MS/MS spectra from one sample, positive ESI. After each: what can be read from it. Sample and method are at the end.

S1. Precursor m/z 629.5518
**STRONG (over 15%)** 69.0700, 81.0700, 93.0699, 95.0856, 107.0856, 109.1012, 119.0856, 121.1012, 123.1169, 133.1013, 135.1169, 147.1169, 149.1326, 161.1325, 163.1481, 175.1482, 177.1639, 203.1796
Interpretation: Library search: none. Ranked ion formulas (unconfirmed): C41H73O4+, score 0.65. The first would be C41H72O4 as [M+H]+. Assuming C41H73O4+: main product ions: 203.1796 C15H23+, 177.1639 C13H21+, 175.1482 C13H19+, 163.1481 C12H19+, 161.1325 C12H17+, 149.1326 C11H17+, 147.1169 C11H15+, 135.1169 C10H15+, 133.1013 C10H13+, 119.0856 C9H11+, 109.1012 C8H13+, 107.0856 C8H11+, 95.0856 C7H11+, 93.0699 C7H9+, 81.0700 C6H9+, 69.0700 C5H9+. It comes off at 7.3 min.

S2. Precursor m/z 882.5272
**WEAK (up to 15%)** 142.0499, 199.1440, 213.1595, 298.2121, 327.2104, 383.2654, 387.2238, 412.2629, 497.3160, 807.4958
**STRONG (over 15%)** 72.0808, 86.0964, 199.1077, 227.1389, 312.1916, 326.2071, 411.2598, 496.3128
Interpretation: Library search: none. No formula scored well. Neutral losses: C2H5NO2 to 807.4958. Low-mass fragments fit 142.0499 C6H8NO3+, 86.0964 C5H12N+, 72.0808 C4H10N+. Often a marker: 86.0964 (leucine or isoleucine immonium); isomers are possible. It comes off at 7.2 min.

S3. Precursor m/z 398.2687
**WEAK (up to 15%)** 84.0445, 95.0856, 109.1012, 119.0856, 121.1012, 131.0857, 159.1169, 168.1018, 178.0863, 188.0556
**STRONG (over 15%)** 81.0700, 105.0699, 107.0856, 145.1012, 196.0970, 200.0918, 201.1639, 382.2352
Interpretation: C25H36NO3+; most likely C25H35NO3 as [M+H]+. No structure assigned. It comes off at 7.2 min.
Fragment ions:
  81.0700 C6H9+
  84.0445 C4H6NO+
  95.0856 C7H11+
  105.0699 C8H9+
  107.0856 C8H11+
  109.1012 C8H13+
  119.0856 C9H11+
  131.0857 C10H11+
  145.1012 C11H13+
  159.1169 C12H15+
  168.1018 C9H14NO2+
  178.0863 C10H12NO2+
  196.0970 C10H14NO3+
  201.1639 C15H21+

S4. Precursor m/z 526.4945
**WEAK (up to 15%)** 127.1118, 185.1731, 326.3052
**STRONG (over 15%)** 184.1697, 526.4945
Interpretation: C31H64N3O3+; most likely C31H63N3O3 as [M+H]+. No structure assigned. It comes off at 7.3 min.
Possible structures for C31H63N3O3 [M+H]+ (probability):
  6% CCCCCCCC(=O)NCCCNCCCCNC(=O)CCCCCCCCCCCCCCCO (in silico)
  4% CCCCCCCCCCCCCC(O)CC(=O)NCCCCNCCCNC(=O)CCCCCCC (in silico)
  90% other
Fragment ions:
  127.1118 C8H15O+
  184.1697 C11H22NO+
  326.3052 C20H40NO2+
  526.4945 C31H64N3O3+ precursor

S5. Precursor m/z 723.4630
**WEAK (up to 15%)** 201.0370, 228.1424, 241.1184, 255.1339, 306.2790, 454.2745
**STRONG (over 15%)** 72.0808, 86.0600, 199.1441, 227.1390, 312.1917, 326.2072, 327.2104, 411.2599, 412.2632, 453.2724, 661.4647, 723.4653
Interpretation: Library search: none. No formula scored well. Low-mass fragments fit 86.0600 C4H8NO+, 72.0808 C4H10N+. It comes off at 7.2 min.

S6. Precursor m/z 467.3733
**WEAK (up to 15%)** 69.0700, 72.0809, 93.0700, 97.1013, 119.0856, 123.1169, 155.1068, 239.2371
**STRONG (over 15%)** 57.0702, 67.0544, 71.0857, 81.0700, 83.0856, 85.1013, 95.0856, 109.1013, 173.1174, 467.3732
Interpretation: Tentative composition C28H51O5+. It comes off at 7.4 min.
Fragment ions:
  57.0702 C4H9+
  67.0544 C5H7+
  69.0700 C5H9+
  71.0857 C5H11+
  81.0700 C6H9+
  83.0856 C6H11+
  85.1013 C6H13+
  93.0700 C7H9+
  95.0856 C7H11+
  97.1013 C7H13+
  109.1013 C8H13+
  119.0856 C9H11+
  155.1068 C9H15O2+
  173.1174 C9H17O3+
  239.2371 C16H31O+
  467.3732 C28H51O5+ precursor

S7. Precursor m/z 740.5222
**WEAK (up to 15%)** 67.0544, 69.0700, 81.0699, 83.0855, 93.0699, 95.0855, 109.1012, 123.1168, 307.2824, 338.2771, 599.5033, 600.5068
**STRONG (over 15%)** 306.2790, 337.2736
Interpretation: C41H75NO8P+; most likely C41H74NO8P as [M+H]+. No structure assigned. Class: Glycerophospholipids. It comes off at 7.4 min.
Possible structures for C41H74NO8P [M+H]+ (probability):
  30% LNAPE 18:2/N-18:2, CCCCCC=CCC=CCCCCCCCC(=O)NCCOP(=O)(O)OCC(O)COC(=O)CCCCCCCC=CCC=CCCCCC
  70% other
Fragment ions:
  67.0544 C5H7+
  69.0700 C5H9+
  81.0699 C6H9+
  95.0855 C7H11+
  109.1012 C8H13+
  306.2790 C20H36NO+
  337.2736 C21H37O3+
  599.5033 C39H67O4+

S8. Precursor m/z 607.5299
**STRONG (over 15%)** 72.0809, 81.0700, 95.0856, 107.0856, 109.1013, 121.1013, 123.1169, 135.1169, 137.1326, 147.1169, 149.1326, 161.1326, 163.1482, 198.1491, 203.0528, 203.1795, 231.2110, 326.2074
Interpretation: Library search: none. No formula scored well. Low-mass fragments fit 163.1482 C12H19+, 161.1326 C12H17+, 149.1326 C11H17+, 147.1169 C11H15+, 137.1326 C10H17+, 135.1169 C10H15+, 109.1013 C8H13+, 107.0856 C8H11+, 95.0856 C7H11+, 81.0700 C6H9+, 72.0809 C4H10N+. It comes off at 7.3 min.

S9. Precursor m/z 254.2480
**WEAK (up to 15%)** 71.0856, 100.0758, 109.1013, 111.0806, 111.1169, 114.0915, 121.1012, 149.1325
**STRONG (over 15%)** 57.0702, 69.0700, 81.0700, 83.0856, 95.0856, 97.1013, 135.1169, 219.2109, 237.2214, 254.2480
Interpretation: C16H32NO+; most likely C16H31NO as [M+H]+. No structure assigned. Class: Fatty Acyls. It comes off at 7.2 min.
Fragment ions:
  57.0702 C4H9+
  69.0700 C5H9+
  71.0856 C5H11+
  81.0700 C6H9+
  83.0856 C6H11+
  95.0856 C7H11+
  97.1013 C7H13+
  100.0758 C5H10NO+
  109.1013 C8H13+
  111.0806 C7H11O+
  111.1169 C8H15+
  114.0915 C6H12NO+
  135.1169 C10H15+
  219.2109 C16H27+
  237.2214 C16H29O+
  254.2480 C16H32NO+ precursor

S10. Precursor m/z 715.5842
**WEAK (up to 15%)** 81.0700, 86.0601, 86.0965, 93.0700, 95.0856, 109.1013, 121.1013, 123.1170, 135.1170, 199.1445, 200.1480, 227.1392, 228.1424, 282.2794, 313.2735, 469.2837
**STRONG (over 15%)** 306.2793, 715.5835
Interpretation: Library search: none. Ranked ion formulas (unconfirmed): C40H79N2O8+, score 0.82. The first would be C40H78N2O8 as [M+H]+. Assuming C40H79N2O8+: fragment formulas: 313.2735 C19H37O3+, 306.2793 C20H36NO+, 282.2794 C18H36NO+, 227.1392 C11H19N2O3+, 199.1445 C10H19N2O2+, 135.1170 C10H15+, 109.1013 C8H13+, 95.0856 C7H11+, 93.0700 C7H9+, 86.0965 C5H12N+, 86.0601 C4H8NO+, 81.0700 C6H9+. It comes off at 7.3 min.

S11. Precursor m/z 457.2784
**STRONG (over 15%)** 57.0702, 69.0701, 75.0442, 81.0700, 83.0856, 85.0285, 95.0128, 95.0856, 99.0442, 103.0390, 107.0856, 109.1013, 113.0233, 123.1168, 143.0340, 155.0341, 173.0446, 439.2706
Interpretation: Tentative composition C27H38NO5+. The selected precursor is its M+1 isotope peak. It comes off at 7.4 min.

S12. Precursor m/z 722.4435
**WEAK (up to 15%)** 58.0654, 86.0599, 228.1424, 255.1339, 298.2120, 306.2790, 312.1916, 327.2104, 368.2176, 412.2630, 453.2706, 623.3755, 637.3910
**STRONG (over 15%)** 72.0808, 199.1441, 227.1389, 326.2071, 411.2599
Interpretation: Tentative composition C35H60N7O9+. It comes off at 7.3 min.
Fragment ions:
  72.0808 C4H10N+
  86.0599 C4H8NO+
  199.1441 C10H19N2O2+
  227.1389 C11H19N2O3+
  255.1339 C12H19N2O4+
  298.2120 C15H28N3O3+
  306.2790 C20H36NO+
  312.1916 C15H26N3O4+
  326.2071 C16H28N3O4+
  453.2706 C22H37N4O6+
  623.3755 C30H51N6O8+

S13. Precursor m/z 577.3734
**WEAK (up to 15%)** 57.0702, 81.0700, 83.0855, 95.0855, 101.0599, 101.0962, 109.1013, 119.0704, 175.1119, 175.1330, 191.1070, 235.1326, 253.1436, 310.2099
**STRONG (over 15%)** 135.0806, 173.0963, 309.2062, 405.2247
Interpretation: C33H53O8+; most likely C33H52O8 as [M+H]+. No structure assigned. It comes off at 7.1 min.
Possible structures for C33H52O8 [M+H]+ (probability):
  17% CCCCOCCOCC(O)COc1ccc(C(C)(C)c2ccc(OCC(O)COCCOCCCC)cc2)cc1 (in silico)
  83% other
Fragment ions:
  57.0702 C4H9+
  81.0700 C6H9+
  83.0855 C6H11+
  95.0855 C7H11+
  101.0599 C5H9O2+
  101.0962 C6H13O+
  109.1013 C8H13+
  119.0704 C5H11O3+
  135.0806 C9H11O+
  173.0963 C12H13O+
  175.1119 C12H15O+
  175.1330 C9H19O3+
  191.1070 C12H15O2+
  235.1326 C14H19O3+
  253.1436 C14H21O4+
  309.2062 C18H29O4+

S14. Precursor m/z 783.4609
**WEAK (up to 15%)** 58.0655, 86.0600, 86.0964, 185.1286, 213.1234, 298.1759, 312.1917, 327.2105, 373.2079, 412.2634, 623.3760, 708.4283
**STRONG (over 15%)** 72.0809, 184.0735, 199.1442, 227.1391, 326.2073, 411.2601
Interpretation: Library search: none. No formula scored well. Low-mass fragments fit 86.0964 C5H12N+, 86.0600 C4H8NO+, 72.0809 C4H10N+, 58.0655 C3H8N+. It comes off at 7.1 min.

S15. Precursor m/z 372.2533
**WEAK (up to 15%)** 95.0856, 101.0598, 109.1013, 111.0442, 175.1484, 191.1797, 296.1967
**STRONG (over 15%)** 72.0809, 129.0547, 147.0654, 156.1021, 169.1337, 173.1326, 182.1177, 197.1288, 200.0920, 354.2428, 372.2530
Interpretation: C23H34NO3+; most likely C23H33NO3 as [M+H]+. No structure assigned. A better scan would help confirm this. It comes off at 7.4 min.
Fragment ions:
  72.0809 C4H10N+
  95.0856 C7H11+
  101.0598 C5H9O2+
  109.1013 C8H13+
  111.0442 C6H7O2+
  129.0547 C6H9O3+
  156.1021 C8H14NO2+
  173.1326 C13H17+
  175.1484 C13H19+
  182.1177 C10H16NO2+
  191.1797 C14H23+
  354.2428 C23H32NO2+
  372.2530 C23H34NO3+ precursor

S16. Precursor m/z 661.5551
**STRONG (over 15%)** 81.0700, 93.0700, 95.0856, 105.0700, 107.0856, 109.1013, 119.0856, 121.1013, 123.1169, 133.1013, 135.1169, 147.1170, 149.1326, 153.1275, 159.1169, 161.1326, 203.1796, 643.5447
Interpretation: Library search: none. Ranked ion formulas (unconfirmed): C45H73O3+, score 0.67; C38H78O6P+, score 0.28. The first would be C45H72O3 as [M+H]+. Assuming C45H73O3+: fragments: 643.5447 C45H71O2+, 203.1796 C15H23+, 161.1326 C12H17+, 159.1169 C12H15+, 153.1275 C10H17O+, 149.1326 C11H17+, 147.1170 C11H15+, 135.1169 C10H15+, 133.1013 C10H13+, 119.0856 C9H11+, 109.1013 C8H13+, 107.0856 C8H11+, 105.0700 C8H9+, 95.0856 C7H11+, 93.0700 C7H9+, 81.0700 C6H9+. Neutral losses: H2O to 643.5447. It comes off at 7.2 min.

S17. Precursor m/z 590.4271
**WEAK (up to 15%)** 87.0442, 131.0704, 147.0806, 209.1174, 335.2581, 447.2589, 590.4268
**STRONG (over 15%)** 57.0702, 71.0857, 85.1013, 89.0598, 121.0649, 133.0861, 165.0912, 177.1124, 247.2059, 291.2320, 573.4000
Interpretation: [M+NH4]+ of C31H56O9; a weak lead is CCCCCCCCCc1ccc(OCCOCCOCCOCCOCCOCCOCCOCCO)cc1 or something close to it. Class: Phenol ethers. It comes off at 7.1 min.
Possible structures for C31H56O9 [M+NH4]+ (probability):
  30% CCCCCCCCCc1ccc(OCCOCCOCCOCCOCCOCCOCCOCCO)cc1
  20% CCCCCCC(C)(C)c1ccc(OCCOCCOCCOCCOCCOCCOCCOCCO)cc1
  50% other
Fragment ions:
  57.0702 C4H9+
  71.0857 C5H11+
  85.1013 C6H13+
  87.0442 C4H7O2+
  121.0649 C8H9O+
  131.0704 C6H11O3+
  147.0806 C10H11O+
  165.0912 C10H13O2+
  209.1174 C12H17O3+
  247.2059 C17H27O+
  291.2320 C19H31O2+
  447.2589 C22H39O9+
  573.4000 C31H57O9+
  590.4268 C31H60NO9+ precursor

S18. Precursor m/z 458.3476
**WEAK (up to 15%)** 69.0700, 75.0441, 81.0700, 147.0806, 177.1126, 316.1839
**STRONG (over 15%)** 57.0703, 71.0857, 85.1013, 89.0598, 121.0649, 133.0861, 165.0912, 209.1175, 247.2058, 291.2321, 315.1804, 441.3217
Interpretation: [M+NH4]+ of C25H44O6; a weak lead is CCCCCCCCCc1ccc(OCCOCCOCCOCCOCCO)cc1 or something close to it. Class: Benzene and substituted derivatives. It comes off at 7.1 min.
Possible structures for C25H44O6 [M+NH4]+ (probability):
  28% CCCCCCC(C)(C)c1ccc(OCCOCCOCCOCCOCCO)cc1
  14% CCCCCCCCCc1ccc(OCCOCCOCCOCCOCCO)cc1
  58% other
Fragment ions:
  57.0703 C4H9+
  69.0700 C5H9+
  71.0857 C5H11+
  75.0441 C3H7O2+
  81.0700 C6H9+
  85.1013 C6H13+
  121.0649 C8H9O+
  147.0806 C10H11O+
  165.0912 C10H13O2+
  209.1175 C12H17O3+
  247.2058 C17H27O+
  315.1804 C16H27O6+
  441.3217 C25H45O6+

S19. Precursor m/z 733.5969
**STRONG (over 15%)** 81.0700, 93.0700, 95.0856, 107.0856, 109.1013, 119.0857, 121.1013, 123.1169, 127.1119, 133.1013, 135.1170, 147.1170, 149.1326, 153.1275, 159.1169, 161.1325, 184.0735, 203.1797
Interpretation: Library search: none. No formula scored well. Low-mass fragments fit 161.1325 C12H17+, 159.1169 C12H15+, 153.1275 C10H17O+, 149.1326 C11H17+, 147.1170 C11H15+, 135.1170 C10H15+, 133.1013 C10H13+, 127.1119 C8H15O+, 119.0857 C9H11+, 109.1013 C8H13+, 107.0856 C8H11+, 95.0856 C7H11+, 93.0700 C7H9+, 81.0700 C6H9+. It comes off at 7.1 min.

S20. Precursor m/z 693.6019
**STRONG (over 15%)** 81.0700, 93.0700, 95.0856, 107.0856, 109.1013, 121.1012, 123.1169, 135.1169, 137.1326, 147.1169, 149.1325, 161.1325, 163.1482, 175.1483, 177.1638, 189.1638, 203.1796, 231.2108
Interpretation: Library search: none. Ranked ion formulas (unconfirmed): C43H81O6+, score 0.82. The first would be C43H80O6 as [M+H]+. Assuming C43H81O6+: fragment formulas: 231.2108 C17H27+, 203.1796 C15H23+, 189.1638 C14H21+, 177.1638 C13H21+, 175.1483 C13H19+, 163.1482 C12H19+, 161.1325 C12H17+, 149.1325 C11H17+, 147.1169 C11H15+, 137.1326 C10H17+, 135.1169 C10H15+, 109.1013 C8H13+, 107.0856 C8H11+, 95.0856 C7H11+, 93.0700 C7H9+, 81.0700 C6H9+. It comes off at 7.3 min.

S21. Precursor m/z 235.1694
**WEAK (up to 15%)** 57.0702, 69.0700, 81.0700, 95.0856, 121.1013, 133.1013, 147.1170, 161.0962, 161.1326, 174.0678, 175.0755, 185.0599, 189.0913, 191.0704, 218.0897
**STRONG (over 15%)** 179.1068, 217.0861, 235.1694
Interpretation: C15H23O2+; most likely C15H22O2 as [M+H]+. No structure assigned. It comes off at 7.1 min.

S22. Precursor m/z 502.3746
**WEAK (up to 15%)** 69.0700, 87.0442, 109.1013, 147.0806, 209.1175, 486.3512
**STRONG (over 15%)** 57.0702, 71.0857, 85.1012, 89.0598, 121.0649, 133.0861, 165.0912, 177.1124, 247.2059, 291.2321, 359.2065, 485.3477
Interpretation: [M+NH4]+ of C27H48O7; a weak lead is CCCCCCCCCc1ccc(OCCOCCOCCOCCOCCOCCO)cc1 or something close to it. Class: Benzene and substituted derivatives. It comes off at 7.1 min.
Possible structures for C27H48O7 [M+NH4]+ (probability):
  21% CCCCCCC(C)(C)c1ccc(OCCOCCOCCOCCOCCOCCO)cc1
  14% CCCCCCCCCc1ccc(OCCOCCOCCOCCOCCOCCO)cc1
  65% other
Fragment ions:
  57.0702 C4H9+
  69.0700 C5H9+
  71.0857 C5H11+
  85.1012 C6H13+
  87.0442 C4H7O2+
  109.1013 C8H13+
  121.0649 C8H9O+
  147.0806 C10H11O+
  165.0912 C10H13O2+
  209.1175 C12H17O3+
  247.2059 C17H27O+
  359.2065 C18H31O7+
  485.3477 C27H49O7+

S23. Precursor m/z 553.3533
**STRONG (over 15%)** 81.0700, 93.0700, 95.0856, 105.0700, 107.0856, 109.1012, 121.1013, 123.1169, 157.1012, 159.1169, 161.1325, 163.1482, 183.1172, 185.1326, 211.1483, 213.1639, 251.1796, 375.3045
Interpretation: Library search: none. No formula scored well. Low-mass fragments fit 163.1482 C12H19+, 161.1325 C12H17+, 159.1169 C12H15+, 157.1012 C12H13+, 109.1012 C8H13+, 107.0856 C8H11+, 105.0700 C8H9+, 95.0856 C7H11+, 93.0700 C7H9+, 81.0700 C6H9+. It comes off at 7.3 min.

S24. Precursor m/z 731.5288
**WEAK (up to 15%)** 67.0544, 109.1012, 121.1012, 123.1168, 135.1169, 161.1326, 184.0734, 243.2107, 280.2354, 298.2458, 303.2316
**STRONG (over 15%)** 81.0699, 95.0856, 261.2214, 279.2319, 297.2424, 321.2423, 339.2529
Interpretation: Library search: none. Ranked ion formulas (unconfirmed): C40H75O11+, score 0.31. Low-mass fragments fit 161.1326 C12H17+, 135.1169 C10H15+, 109.1012 C8H13+, 95.0856 C7H11+, 81.0699 C6H9+, 67.0544 C5H7+. It comes off at 7.3 min.

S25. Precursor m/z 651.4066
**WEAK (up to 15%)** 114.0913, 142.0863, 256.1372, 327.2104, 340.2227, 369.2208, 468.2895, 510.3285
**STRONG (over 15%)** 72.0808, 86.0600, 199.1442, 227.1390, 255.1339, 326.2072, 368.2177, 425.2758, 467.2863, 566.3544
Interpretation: Tentative composition C32H55N6O8+. It comes off at 7.3 min.
Fragment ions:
  72.0808 C4H10N+
  86.0600 C4H8NO+
  114.0913 C6H12NO+
  142.0863 C7H12NO2+
  199.1442 C10H19N2O2+
  227.1390 C11H19N2O3+
  255.1339 C12H19N2O4+
  326.2072 C16H28N3O4+
  340.2227 C17H30N3O4+
  368.2177 C18H30N3O5+
  425.2758 C21H37N4O5+
  467.2863 C23H39N4O6+
  510.3285 C25H44N5O6+
  566.3544 C28H48N5O7+

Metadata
Organism: Alternaria
Instrument: Q Exactive
Time: 3 weeks
Method: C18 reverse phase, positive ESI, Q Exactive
Extract: ethyl acetate
Material: fungal culture extract
Title: Chemical and Genetic Fungal Diversity
Repository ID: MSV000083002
